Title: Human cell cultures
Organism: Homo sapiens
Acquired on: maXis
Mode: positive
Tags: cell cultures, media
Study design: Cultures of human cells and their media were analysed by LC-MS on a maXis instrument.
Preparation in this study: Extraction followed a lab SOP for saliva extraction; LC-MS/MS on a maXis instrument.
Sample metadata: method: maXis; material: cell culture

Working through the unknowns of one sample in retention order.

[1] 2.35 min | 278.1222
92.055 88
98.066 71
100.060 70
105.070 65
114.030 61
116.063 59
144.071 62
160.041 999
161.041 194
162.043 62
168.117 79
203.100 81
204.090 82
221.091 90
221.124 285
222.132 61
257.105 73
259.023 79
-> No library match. Formula candidates: C15H20NO2S+ (score 0.26, explains 59%).

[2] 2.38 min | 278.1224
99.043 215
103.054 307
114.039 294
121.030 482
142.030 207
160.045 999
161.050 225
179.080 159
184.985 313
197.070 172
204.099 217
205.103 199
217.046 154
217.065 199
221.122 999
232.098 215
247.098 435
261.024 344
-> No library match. Formula candidates: C15H20NO2S+ (score 0.24, explains 52%).

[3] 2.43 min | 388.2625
89.064 112
132.982 97
133.086 227
134.080 92
151.084 85
176.096 94
195.124 96
208.098 92 C11H14NO3+ (C6H20N4O2 lost)
221.143 115
247.104 89 C8H15N4O5+ (C9H19N lost)
263.104 96
327.210 83
328.009 112
355.208 106
371.230 999 C17H31N4O5+ (NH3 lost)
372.233 165
372.267 109
374.816 71
-> Tentative composition C17H34N5O5+. The call may need more than this one scan. Estimated probability 0.62.

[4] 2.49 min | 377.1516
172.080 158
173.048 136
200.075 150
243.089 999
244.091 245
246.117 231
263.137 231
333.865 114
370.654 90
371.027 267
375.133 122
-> Tentative composition C17H21N4O6+. A better scan would help confirm this.

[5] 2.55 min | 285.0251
92.049 72 C6H6N+ (C4H4ClN3O2S lost)
108.046 378 C6H6NO+ (C4H4ClN3OS lost)
130.022 88
132.013 102 C4H6NO2S+ (C6H4ClN3 lost)
133.101 96
155.869 86
155.988 97
156.013 930 C6H6NO2S+ (C4H4ClN3 lost)
157.020 83
171.077 93
261.004 86
267.170 56
268.266 102
285.023 999 precursor
-> Tentatively Sulfaclozine, Nc1ccc(S(=O)(=O)Nc2cncc(Cl)n2)cc1 or a related isomer (C10H9ClN4O2S, [M+H]+). Estimated probability 0.58.
Chance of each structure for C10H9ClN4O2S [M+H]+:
Sulfaclozine, Nc1ccc(S(=O)(=O)Nc2cncc(Cl)n2)cc1 (0.34)
Sulfachloropyridazine, Nc1ccc(S(=O)(=O)Nc2ccc(Cl)nn2)cc1 (0.18)
not listed (0.48)

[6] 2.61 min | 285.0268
92.051 42 C6H6N+ (piece *c1ccc(N)cc1)
108.046 217 C6H6NO+ (C4H4ClN3OS lost)
156.012 999 C6H6NO2S+ (piece *S(=O)(=O)c1ccc(N)cc1)
157.012 130
158.008 47
-> [M+H]+ of C10H9ClN4O2S, probably Sulfachloropyridazine, Nc1ccc(S(=O)(=O)Nc2ccc(Cl)nn2)cc1. Estimated probability 0.89.
Chance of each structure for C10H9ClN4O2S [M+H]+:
Sulfachloropyridazine, Nc1ccc(S(=O)(=O)Nc2ccc(Cl)nn2)cc1 (0.89)
Sulfaclozine, Nc1ccc(S(=O)(=O)Nc2cncc(Cl)n2)cc1 (0.04)
not listed (0.07)

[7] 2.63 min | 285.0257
108.045 348 C6H6NO+ (C4H4ClN3OS lost)
156.012 973 C6H6NO2S+ (piece *S(=O)(=O)c1ccc(N)cc1)
157.015 60
285.022 999 precursor
-> [M+H]+ of C10H9ClN4O2S, probably Sulfachloropyridazine, Nc1ccc(S(=O)(=O)Nc2ccc(Cl)nn2)cc1. Estimated probability 0.78.
Chance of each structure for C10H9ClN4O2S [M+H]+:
Sulfachloropyridazine, Nc1ccc(S(=O)(=O)Nc2ccc(Cl)nn2)cc1 (0.78)
Sulfaclozine, Nc1ccc(S(=O)(=O)Nc2cncc(Cl)n2)cc1 (0.11)
not listed (0.11)

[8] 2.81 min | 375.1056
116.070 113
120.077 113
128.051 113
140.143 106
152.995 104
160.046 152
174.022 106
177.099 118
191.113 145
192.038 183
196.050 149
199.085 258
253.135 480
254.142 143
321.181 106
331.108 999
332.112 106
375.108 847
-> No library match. No formula scored well. Small ions: 140.143 C9H18N+, 116.070 C5H10NO2+.

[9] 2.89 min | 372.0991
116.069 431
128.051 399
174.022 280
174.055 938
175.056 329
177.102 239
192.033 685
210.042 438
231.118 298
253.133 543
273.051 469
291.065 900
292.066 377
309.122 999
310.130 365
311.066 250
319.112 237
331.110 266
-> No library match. Formula candidates: C16H19N3NaO4S+ (score 0.09, explains 89%). Precursor loses C6H10O5 to 210.042, C6H12O6 to 192.033. Small ions: 116.069 C5H10NO2+.

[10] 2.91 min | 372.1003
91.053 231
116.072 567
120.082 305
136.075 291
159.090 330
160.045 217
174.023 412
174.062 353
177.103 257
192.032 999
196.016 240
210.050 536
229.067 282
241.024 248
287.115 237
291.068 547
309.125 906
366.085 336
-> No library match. Formula candidates: C16H19N3NaO4S+ (score 0.12, explains 95%). Small ions: 116.072 C5H10NO2+.

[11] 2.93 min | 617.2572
174.056 354 C10H8NO2+
177.105 63
264.124 49 C14H18NO4+
309.128 999
310.133 175
311.133 52
353.125 59
-> Tentative composition C30H41N4O6S2+. A better scan would help confirm this. Estimated probability 0.84.

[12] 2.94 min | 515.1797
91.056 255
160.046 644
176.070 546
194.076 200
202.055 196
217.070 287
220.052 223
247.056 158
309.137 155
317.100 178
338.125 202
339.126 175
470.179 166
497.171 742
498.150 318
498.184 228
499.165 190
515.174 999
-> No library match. No formula scored well. Precursor loses NH3 to 498.150, H2O to 497.171.

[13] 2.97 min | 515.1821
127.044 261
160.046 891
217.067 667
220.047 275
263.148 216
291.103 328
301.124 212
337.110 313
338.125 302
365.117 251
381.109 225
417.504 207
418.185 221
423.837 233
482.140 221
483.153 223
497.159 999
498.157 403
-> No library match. No formula scored well. Precursor loses NH3 to 498.157, CH4O to 483.153.

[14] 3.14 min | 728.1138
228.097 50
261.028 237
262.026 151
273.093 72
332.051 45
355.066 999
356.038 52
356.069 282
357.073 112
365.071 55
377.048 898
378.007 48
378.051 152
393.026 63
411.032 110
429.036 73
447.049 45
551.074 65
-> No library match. Formula candidates: C32H26NO19+ (score 0.11, explains 100%).

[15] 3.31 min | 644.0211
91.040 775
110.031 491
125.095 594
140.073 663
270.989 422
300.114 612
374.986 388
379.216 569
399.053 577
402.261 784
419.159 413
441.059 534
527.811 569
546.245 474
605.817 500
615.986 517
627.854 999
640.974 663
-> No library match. No formula scored well. Precursor loses C2H4 to 615.986. Small ions: 140.073 C7H10NO2+.

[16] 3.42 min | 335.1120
128.060 157
159.091 192
160.043 138 C6H10NO2S+ (C10H9NO2 lost)
246.115 111 C14H16NO3+ (C2H3NOS lost)
255.182 103
268.026 104
284.107 70
287.966 56
288.926 31
289.100 146 C15H17N2O2S+ (CH2O2 lost)
290.024 52
290.097 100
317.229 52
319.225 111
335.110 999 precursor
-> Likely Penicillin G, CC1(C)SC2C(NC(=O)Cc3ccccc3)C(=O)N2C1C(=O)O or a close isomer (C16H18N2O4S, [M+H]+). A better scan would help confirm this. Estimated probability 0.72.
Chance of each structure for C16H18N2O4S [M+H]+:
Penicillin G, CC1(C)SC2C(NC(=O)Cc3ccccc3)C(=O)N2C1C(=O)O (0.42)
not listed (0.58)

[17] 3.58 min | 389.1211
99.984 73
116.035 99 C4H6NO3+
138.102 105
155.015 87
180.029 75
210.055 88
230.080 204
239.119 82
240.114 76
257.091 248
258.100 74
259.151 66
271.145 80
311.135 999 C16H20N2NaO3+ (CH2O2S lost)
312.143 322
315.091 91
363.096 76
372.117 65
-> Tentatively COC(=O)C(NC(=O)Cc1ccccc1)C1NC(C(=O)O)C(C)(C)S1 (C17H22N2O5S, [M+Na]+). A better scan would help confirm this. Estimated probability 0.64.
Chance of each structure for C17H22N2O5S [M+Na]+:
COC(=O)C(NC(=O)Cc1ccccc1)C1NC(C(=O)O)C(C)(C)S1 (0.64)
not listed (0.36)

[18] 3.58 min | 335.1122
92.056 61
98.061 66 C5H8NO+
116.075 68
142.038 66
160.042 62 C6H10NO2S+ (C10H9NO2 lost)
171.125 76
176.068 150
185.076 78 C8H13N2OS+ (C8H6O3 lost)
202.036 76
203.085 86 C8H15N2O2S+ (C8H4O2 lost)
217.066 606 C8H13N2O3S+ (C8H6O lost)
218.070 83
220.042 190
221.063 64
222.048 65
289.096 137
301.115 79
335.108 999 precursor
-> Tentatively Penicillin G, CC1(C)SC2C(NC(=O)Cc3ccccc3)C(=O)N2C1C(=O)O or a related isomer (C16H18N2O4S, [M+H]+). A better scan would help confirm this. Estimated probability 0.53.
Chance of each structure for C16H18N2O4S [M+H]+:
Penicillin G, CC1(C)SC2C(NC(=O)Cc3ccccc3)C(=O)N2C1C(=O)O (0.53)
not listed (0.47)

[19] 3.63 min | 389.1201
149.043 29
211.097 59
216.844 34
223.063 67
227.128 40
230.079 116 C11H13NNaO3+ (C6H9NO2S lost)
257.092 20
258.136 34 C12H20NO5+ (C5H2NNaS lost)
311.135 506 C16H20N2NaO3+ (CH2O2S lost)
312.131 59 C15H22NO4S+ (C2NNaO lost)
313.136 20
314.062 57
329.165 30
335.168 25
345.117 32
357.080 41
389.116 999 precursor
-> Tentatively COC(=O)C(NC(=O)Cc1ccccc1)C1NC(C(=O)O)C(C)(C)S1 (C17H22N2O5S, [M+Na]+). A better scan would help confirm this. Estimated probability 0.65.
Chance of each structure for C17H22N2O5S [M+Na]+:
COC(=O)C(NC(=O)Cc1ccccc1)C1NC(C(=O)O)C(C)(C)S1 (0.65)
not listed (0.35)

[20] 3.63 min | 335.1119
91.055 173 C7H7+
114.035 161
115.021 66 C5H7OS+
160.044 842 C6H10NO2S+ (C10H9NO2 lost)
161.046 65
174.056 89 C10H8NO2+ (C6H11NO2S lost)
175.136 76
176.071 999 C10H10NO2+ (C6H9NO2S lost)
177.073 92
178.079 89
189.074 133 C12H13S+ (C4H6N2O4 lost)
217.065 192 C8H13N2O3S+ (C8H6O lost)
220.041 147
245.095 75
289.100 241 C15H17N2O2S+ (CH2O2 lost)
297.172 65
319.288 70
333.201 63
-> Tentatively Penicillin G, CC1(C)SC2C(NC(=O)Cc3ccccc3)C(=O)N2C1C(=O)O or a related isomer (C16H18N2O4S, [M+H]+). Estimated probability 0.61.
Chance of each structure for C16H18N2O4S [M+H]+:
Penicillin G, CC1(C)SC2C(NC(=O)Cc3ccccc3)C(=O)N2C1C(=O)O (0.11)
not listed (0.89)

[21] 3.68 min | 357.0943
181.075 75
182.026 451
183.028 43
198.054 744
199.054 48
213.143 39
239.078 52
285.107 41
313.098 109 C15H18N2NaO2S+ (CO2 lost)
355.073 31
357.090 999 precursor
-> Likely formula C16H18N2O4S ([M+Na]+, ion C16H18N2NaO4S+). Estimated probability 0.73.
Chance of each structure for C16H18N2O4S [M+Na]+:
Penicillin G, CC1(C)SC2C(NC(=O)Cc3ccccc3)C(=O)N2C1C(=O)O (0.24)
Cc1ccc(C(=O)NC2C(=O)N3C2SC(C)(C)C3C(=O)O)cc1 (0.10)
not listed (0.66)

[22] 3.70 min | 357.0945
182.027 523
183.028 81
198.054 896
199.053 57
239.077 45
261.018 58 C11H10NaO4S+ (C5H8N2 lost)
313.099 229 C15H18N2NaO2S+ (CO2 lost)
355.068 112
357.090 999 precursor
-> Likely formula C16H18N2O4S ([M+Na]+, ion C16H18N2NaO4S+). Estimated probability 0.73.
Chance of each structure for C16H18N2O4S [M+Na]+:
Penicillin G, CC1(C)SC2C(NC(=O)Cc3ccccc3)C(=O)N2C1C(=O)O (0.24)
Cc1ccc(C(=O)NC2C(=O)N3C2SC(C)(C)C3C(=O)O)cc1 (0.10)
not listed (0.66)

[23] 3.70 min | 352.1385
160.045 999 C6H10NO2S+ (C10H12N2O2 lost)
161.049 67
162.041 49
176.070 975 C10H10NO2+ (C6H12N2O2S lost)
177.077 107
189.074 53 C12H13S+ (C4H9N3O4 lost)
335.107 577 C16H19N2O4S+ (NH3 lost)
336.109 78
337.103 46
-> Tentatively Penicillin G, CC1(C)SC2C(NC(=O)Cc3ccccc3)C(=O)N2C1C(=O)O or a related isomer (C16H18N2O4S, [M+NH4]+). A better scan would help confirm this. Estimated probability 0.52.
Chance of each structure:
Penicillin G, CC1(C)SC2C(NC(=O)Cc3ccccc3)C(=O)N2C1C(=O)O as [M+NH4]+ (0.52)
Epicillin, CC1(C)SC2C(NC(=O)C(N)C3=CCC=CC3)C(=O)N2C1C(=O)O as [M+H]+ (0.07)
not listed (0.41)

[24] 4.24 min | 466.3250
104.107 91 C5H14NO+
157.104 73
183.117 79 C14H15+
185.128 101
201.168 82
213.157 77
227.178 150 C17H23+
232.176 88
292.901 88
308.208 77 C14H30NO6+ (C12H14 lost)
337.251 285 C24H33O+ (C2H11NO5 lost)
338.257 128
412.283 999
413.289 259
413.341 103
430.303 459
431.302 134
448.306 198 C26H42NO5+ (H2O lost)
-> The ion is C26H44NO6+. A better scan would help confirm this. Estimated probability 0.94.

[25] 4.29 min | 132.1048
86.098 781 C5H12N+ (CH2O2 lost)
113.961 170
114.956 223
132.103 999 precursor
-> Likely formula C6H13NO2 ([M+H]+, ion C6H14NO2+). Estimated probability 0.75.
Chance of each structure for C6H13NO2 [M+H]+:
Isoleucine, CCC(C)C(N)C(=O)O (0.13)
Leucine, CC(C)CC(N)C(=O)O (0.05)
not listed (0.82)
